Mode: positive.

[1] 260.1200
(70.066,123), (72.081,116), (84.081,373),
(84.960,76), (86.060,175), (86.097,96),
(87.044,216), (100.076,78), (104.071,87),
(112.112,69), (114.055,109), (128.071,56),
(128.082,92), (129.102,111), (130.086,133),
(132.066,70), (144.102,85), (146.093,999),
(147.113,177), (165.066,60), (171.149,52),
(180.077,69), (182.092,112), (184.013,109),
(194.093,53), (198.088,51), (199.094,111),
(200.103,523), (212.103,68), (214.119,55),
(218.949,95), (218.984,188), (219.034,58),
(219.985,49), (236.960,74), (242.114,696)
Low-mass fragments fit 147.113 C6H15N2O2+, 146.093 C5H12N3O2+, 132.066 C5H10NO3+, 130.086 C6H12NO2+, 129.102 C6H13N2O+, 104.071 C4H10NO2+, 100.076 C5H10NO+, 87.044 C4H7O2+, 86.060 C4H8NO+, 70.066 C4H8N+. Formula: undetermined. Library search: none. It comes off at 0.3 min.

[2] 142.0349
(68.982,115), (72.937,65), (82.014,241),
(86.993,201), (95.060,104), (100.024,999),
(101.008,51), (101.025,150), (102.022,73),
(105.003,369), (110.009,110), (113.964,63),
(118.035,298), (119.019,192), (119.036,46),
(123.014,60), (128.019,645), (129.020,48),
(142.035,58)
Reads as magnesium adduct ion (MgC4H8NO3+). Estimated probability 0.70. It comes off at 0.3 min.

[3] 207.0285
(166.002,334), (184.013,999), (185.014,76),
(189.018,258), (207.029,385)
Likely metal adduct ion. Estimated probability 0.69. It comes off at 0.3 min.

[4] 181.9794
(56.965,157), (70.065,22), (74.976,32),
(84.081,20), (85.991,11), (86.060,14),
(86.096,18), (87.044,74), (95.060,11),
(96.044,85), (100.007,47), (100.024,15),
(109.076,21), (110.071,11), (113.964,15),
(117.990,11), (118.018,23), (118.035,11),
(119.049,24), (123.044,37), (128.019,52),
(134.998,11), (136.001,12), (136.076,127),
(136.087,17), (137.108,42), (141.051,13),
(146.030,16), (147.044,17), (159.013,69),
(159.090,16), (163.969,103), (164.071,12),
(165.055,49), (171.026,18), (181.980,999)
Mass differences fit H2O to 163.969. Formula: undetermined. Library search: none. It comes off at 0.3 min.

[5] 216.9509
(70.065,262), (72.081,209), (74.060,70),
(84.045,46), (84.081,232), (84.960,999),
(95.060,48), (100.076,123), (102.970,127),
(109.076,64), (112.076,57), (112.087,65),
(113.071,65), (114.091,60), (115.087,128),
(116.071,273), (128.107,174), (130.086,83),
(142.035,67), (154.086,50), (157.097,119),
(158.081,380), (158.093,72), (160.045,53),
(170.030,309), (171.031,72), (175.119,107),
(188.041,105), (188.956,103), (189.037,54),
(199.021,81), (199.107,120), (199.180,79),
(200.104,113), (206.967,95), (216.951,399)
Likely inorganic or metal-containing ion. This scan alone may not settle the call. Estimated probability 0.78. It comes off at 0.3 min.

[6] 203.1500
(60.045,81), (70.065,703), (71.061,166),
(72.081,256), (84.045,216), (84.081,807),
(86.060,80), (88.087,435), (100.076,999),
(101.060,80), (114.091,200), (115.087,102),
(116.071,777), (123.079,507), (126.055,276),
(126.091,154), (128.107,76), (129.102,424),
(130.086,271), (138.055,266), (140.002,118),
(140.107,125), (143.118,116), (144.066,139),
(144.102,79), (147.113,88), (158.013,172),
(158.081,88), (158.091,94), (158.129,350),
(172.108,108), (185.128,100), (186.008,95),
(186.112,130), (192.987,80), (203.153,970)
Mass differences fit CH5N to 172.108, CH3NO to 158.129. Tentative formulas, best first: C8H19N4O2+ (84% of fragment height). Top candidate: [M+H]+ of C8H18N4O2. If C8H19N4O2+: fragments: 172.108 C7H14N3O2+, 158.129 C7H16N3O+, 147.113 C6H15N2O2+, 144.102 C7H14NO2+, 143.118 C7H15N2O+, 130.086 C6H12NO2+, 129.102 C6H13N2O+, 128.107 C7H14NO+, 126.091 C7H12NO+, 116.071 C5H10NO2+, 115.087 C5H11N2O+, 114.091 C6H12NO+, 101.060 C5H9O2+, 100.076 C5H10NO+, 88.087 C3H10N3+, 86.060 C4H8NO+, 84.081 C5H10N+, 84.045 C4H6NO+, 72.081 C4H10N+, 71.061 C3H7N2+, 70.065 C4H8N+, 60.045 C2H6NO+. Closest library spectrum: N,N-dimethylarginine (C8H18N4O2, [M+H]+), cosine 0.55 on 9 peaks; too weak to name it. It comes off at 0.3 min.

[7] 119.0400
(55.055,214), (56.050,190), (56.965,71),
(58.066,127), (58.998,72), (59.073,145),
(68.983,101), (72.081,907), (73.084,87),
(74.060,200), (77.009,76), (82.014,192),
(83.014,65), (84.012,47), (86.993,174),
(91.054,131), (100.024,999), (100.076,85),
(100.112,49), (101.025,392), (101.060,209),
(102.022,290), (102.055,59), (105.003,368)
Low-mass fragments fit 74.060 C3H8NO+, 58.066 C3H8N+, 56.050 C3H6N+, 55.055 C4H7+. Formula: undetermined. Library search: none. It comes off at 0.3 min.

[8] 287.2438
(70.029,56) [C3H4NO+], (70.066,215) [C4H8N+], (72.081,78) [C4H10N+],
(84.081,598) [C5H10N+], (86.096,45) [C5H12N+], (89.042,45),
(100.076,999) [C5H10NO+], (110.071,50) [C5H8N3+], (116.071,46) [C5H10NO2+],
(122.071,103) [C6H8N3+], (126.091,42) [C7H12NO+], (130.086,49) [C6H12NO2+],
(158.093,81) [C6H12N3O2+], (171.149,713) [C9H19N2O+], (175.119,44) [C6H15N4O2+],
(223.106,84), (241.119,334), (242.114,117),
(270.135,54), (287.244,216) [C14H31N4O2+ (precursor)]
Tentatively N1,N12-Diacetylspermine, CC(=O)NCCCNCCCCNCCCNC(C)=O (C14H30N4O2, [M+H]+). Estimated probability 0.66. It comes off at 0.3 min.
Ranked candidates for C14H30N4O2 [M+H]+: 0.66 N1,N12-Diacetylspermine, CC(=O)NCCCNCCCCNCCCNC(C)=O; 0.34 not listed

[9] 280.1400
(55.055,136) [C4H7+], (70.065,91) [C4H8N+], (72.081,59) [C4H10N+],
(81.034,59) [C5H5O+], (83.049,69) [C5H7O+], (84.045,60) [C4H6NO+],
(84.081,340) [C5H10N+], (86.097,72) [C5H12N+], (100.076,89) [C5H10NO+],
(101.060,281) [C5H9O2+], (109.076,47), (110.071,106),
(112.076,32), (114.091,31) [C6H12NO+], (116.071,32) [C5H10NO2+],
(122.071,57), (128.071,58) [C6H10NO2+], (130.086,167) [C6H12NO2+],
(142.087,49) [C7H12NO2+], (148.133,95) [C7H18NO2+], (151.123,111),
(156.077,65), (162.091,33) [C10H12NO+], (163.123,197),
(181.097,72), (181.980,96), (184.012,118),
(191.034,58), (196.097,33) [C10H14NO3+], (199.990,126),
(204.123,70) [C9H18NO4+], (234.134,115) [C10H20NO5+], (244.118,65) [C11H18NO5+],
(262.129,259) [C11H20NO6+], (262.191,64), (280.139,999) [C11H22NO7+ (precursor)]
Ion C11H22NO7+, likely [M+H]+ of C11H21NO7; structure open. This scan alone may not settle the call. Estimated probability 0.75. It comes off at 0.3 min.
Ranked candidates for C11H21NO7 [M+H]+: 0.07 CC(C)C(NCC(=O)C(O)C(O)C(O)CO)C(=O)O; 0.06 N-(1-Deoxy-1-fructosyl)valine, CC(C)C(NCC1(O)OC(CO)C(O)C1O)C(=O)O; 0.06 N-(1-deoxy-fructopyranos-1-yl)-valine betaine, CC(C)C(NCC1(O)OCC(O)C(O)C1O)C(=O)O; 0.81 not listed

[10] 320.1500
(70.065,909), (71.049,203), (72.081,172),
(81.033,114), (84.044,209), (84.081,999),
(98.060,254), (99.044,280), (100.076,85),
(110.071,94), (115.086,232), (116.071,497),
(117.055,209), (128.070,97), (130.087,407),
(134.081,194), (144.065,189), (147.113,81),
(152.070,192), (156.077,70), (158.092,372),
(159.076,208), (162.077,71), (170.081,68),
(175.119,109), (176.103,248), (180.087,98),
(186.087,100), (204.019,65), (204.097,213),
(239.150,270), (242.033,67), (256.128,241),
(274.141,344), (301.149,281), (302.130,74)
Low-mass fragments fit 158.092 C6H12N3O2+, 156.077 C6H10N3O2+, 147.113 C6H15N2O2+, 144.065 C6H10NO3+, 130.087 C6H12NO2+, 117.055 C5H9O3+, 116.071 C5H10NO2+, 115.086 C5H11N2O+, 110.071 C5H8N3+, 100.076 C5H10NO+, 98.060 C5H8NO+, 84.081 C5H10N+, 84.044 C4H6NO+, 81.033 C5H5O+, 72.081 C4H10N+, 71.049 C4H7O+, 70.065 C4H8N+. Often a marker: 84.081 (lysine or pipecolate immonium), 84.044 (glutamate or glutamine fragment), 70.065 (proline immonium); isomers are possible. Formula: undetermined. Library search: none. It comes off at 0.3 min.

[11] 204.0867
(57.045,244), (59.061,112), (60.045,121) [C2H6NO+],
(70.066,632) [C4H8N+], (71.049,360) [C4H7O+], (71.061,345),
(72.081,143) [C4H10N+], (84.045,595) [C4H6NO+], (84.081,904) [C5H10N+],
(88.087,278), (98.060,180) [C5H8NO+], (100.076,668) [C5H10NO+],
(101.060,158) [C5H9O2+], (112.076,132) [C6H10NO+], (112.087,108),
(116.071,432) [C5H10NO2+], (123.079,718), (126.055,881) [C6H8NO2+],
(126.091,221) [C7H12NO+], (129.102,293), (130.086,370) [C6H12NO2+],
(134.081,600) [C5H12NO3+], (138.055,525) [C7H8NO2+], (140.002,154),
(140.107,228), (144.014,111), (144.066,396) [C6H10NO3+],
(144.102,252), (158.013,242), (158.129,999),
(162.025,128), (181.979,452), (186.007,166),
(186.076,125) [C8H12NO4+], (186.112,128), (199.990,534)
Ion formula C8H14NO5+; adduct and structure open. Estimated probability 1.00. It comes off at 0.3 min.

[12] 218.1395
(55.055,43) [C4H7+], (70.065,121) [C4H8N+], (72.081,113) [C4H10N+],
(73.011,40), (74.060,91) [C3H8NO+], (82.065,50) [C5H8N+],
(84.045,57) [C4H6NO+], (84.081,288) [C5H10N+], (84.960,96),
(86.060,58) [C4H8NO+], (86.097,79) [C5H12N+], (87.044,91) [C4H7O2+],
(90.055,74) [C3H8NO2+], (100.076,185) [C5H10NO+], (101.060,120) [C5H9O2+],
(104.071,46) [C4H10NO2+], (112.076,54) [C6H10NO+], (114.092,44) [C6H12NO+],
(115.087,40), (116.071,160) [C5H10NO2+], (118.086,79) [C5H12NO2+],
(126.055,45), (128.071,70) [C6H10NO2+], (129.102,57),
(130.086,93) [C6H12NO2+], (147.113,43), (154.087,88) [C8H12NO2+],
(158.081,105) [C7H12NO3+], (172.079,66), (172.097,112) [C8H14NO3+],
(175.120,40), (182.117,47) [C10H16NO2+], (190.988,56),
(200.128,177) [C10H18NO3+], (200.973,38), (218.138,999) [C10H20NO4+ (precursor)]
Best ion formula, uncertain: C10H20NO4+. Estimated probability 0.86. It comes off at 0.3 min.

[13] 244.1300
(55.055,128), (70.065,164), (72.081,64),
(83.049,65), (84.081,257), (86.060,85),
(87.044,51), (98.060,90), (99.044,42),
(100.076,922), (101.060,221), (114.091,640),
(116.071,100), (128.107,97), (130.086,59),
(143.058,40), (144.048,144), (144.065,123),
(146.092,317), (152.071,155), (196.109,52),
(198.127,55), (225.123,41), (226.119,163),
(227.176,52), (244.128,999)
Mass differences fit H2O to 226.119. Tentative formulas, best first: C10H18N3O4+ (90% of fragment height). Top candidate: [M+H]+ of C10H17N3O4. If C10H18N3O4+: peaks explained: 226.119 C10H16N3O3+, 196.109 C9H14N3O2+, 152.071 C8H10NO2+, 146.092 C5H12N3O2+, 144.065 C6H10NO3+, 130.086 C6H12NO2+, 128.107 C7H14NO+, 116.071 C5H10NO2+, 114.091 C6H12NO+, 101.060 C5H9O2+, 100.076 C5H10NO+, 99.044 C5H7O2+, 98.060 C5H8NO+, 87.044 C4H7O2+, 86.060 C4H8NO+, 84.081 C5H10N+, 83.049 C5H7O+, 72.081 C4H10N+, 70.065 C4H8N+, 55.055 C4H7+. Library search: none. It comes off at 0.4 min.

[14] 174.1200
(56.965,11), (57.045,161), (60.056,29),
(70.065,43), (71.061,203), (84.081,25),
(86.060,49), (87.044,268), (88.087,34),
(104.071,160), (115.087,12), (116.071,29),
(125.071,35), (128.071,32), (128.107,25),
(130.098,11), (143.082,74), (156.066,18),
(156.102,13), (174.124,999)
Formula: undetermined. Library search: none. It comes off at 0.4 min.

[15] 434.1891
(58.066,23) [C3H8N+], (70.065,70) [C4H8N+], (72.081,206) [C4H10N+],
(75.092,23) [C3H11N2+], (84.081,48) [C5H10N+], (110.096,36) [C7H12N+],
(112.039,51) [C5H6NO2+], (112.112,49) [C7H14N+], (127.087,161) [C6H11N2O+],
(129.139,28) [C7H17N2+], (141.102,19) [C7H13N2O+], (151.087,34) [C8H11N2O+],
(159.059,38) [C6H11N2OS+], (169.097,448) [C8H13N2O2+], (183.113,49) [C9H15N2O2+],
(198.160,25) [C10H20N3O+], (200.085,21) [C8H14N3OS+], (201.069,277),
(215.085,22), (222.160,23) [C12H20N3O+], (235.057,45) [C8H15N2O2S2+],
(240.171,37) [C12H22N3O2+], (252.084,21), (257.197,51) [C12H25N4O2+],
(266.099,29) [C9H20N3O2S2+], (272.143,50) [C12H22N3O2S+], (289.170,24) [C12H25N4O2S+],
(304.113,28), (306.130,66) [C12H24N3O2S2+], (323.157,124) [C12H27N4O2S2+],
(374.169,31) [C15H28N5O2S2+], (375.151,21) [C15H27N4O3S2+], (392.179,47) [C15H30N5O3S2+],
(416.179,73) [C17H30N5O3S2+], (417.163,24) [C17H29N4O4S2+], (434.189,999) [C17H32N5O4S2+ (precursor)]
Ion C17H32N5O4S2+, likely [M+H]+ of C17H31N5O4S2; structure open. Likely class: Carboxylic acids and derivatives. Estimated probability 0.87. It comes off at 0.4 min.

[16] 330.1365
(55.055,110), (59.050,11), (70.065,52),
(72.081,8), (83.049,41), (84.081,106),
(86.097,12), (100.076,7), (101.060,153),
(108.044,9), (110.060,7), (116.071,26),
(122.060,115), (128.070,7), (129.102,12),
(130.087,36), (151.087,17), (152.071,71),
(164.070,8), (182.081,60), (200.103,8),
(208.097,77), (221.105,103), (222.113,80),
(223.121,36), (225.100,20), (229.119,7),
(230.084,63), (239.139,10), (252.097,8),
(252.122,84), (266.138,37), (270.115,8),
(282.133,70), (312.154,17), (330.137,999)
Mass differences fit CH4S to 282.133. Tentative formulas, best first: C15H24NO5S+ (92% of fragment height). Top candidate: [M+H]+ of C15H23NO5S. If C15H24NO5S+: fragments: 282.133 C14H20NO5+, 270.115 C13H20NO3S+, 266.138 C14H20NO4+, 230.084 C10H16NO3S+, 222.113 C12H16NO3+, 208.097 C11H14NO3+, 182.081 C9H12NO3+, 164.070 C9H10NO2+, 152.071 C8H10NO2+, 130.087 C6H12NO2+, 128.070 C6H10NO2+, 122.060 C7H8NO+, 116.071 C5H10NO2+, 110.060 C6H8NO+, 108.044 C6H6NO+, 101.060 C5H9O2+, 100.076 C5H10NO+, 86.097 C5H12N+, 84.081 C5H10N+, 83.049 C5H7O+, 72.081 C4H10N+, 70.065 C4H8N+, 59.050 C3H7O+, 55.055 C4H7+. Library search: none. It comes off at 0.4 min.

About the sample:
Organism: Rattus norvegicus
Mass spectrometer: Q Exactive
Preparation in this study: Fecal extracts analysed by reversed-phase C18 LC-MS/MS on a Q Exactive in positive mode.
Material: feces
Treatment: control diet
Project: ONR Primary - Rat - fecal
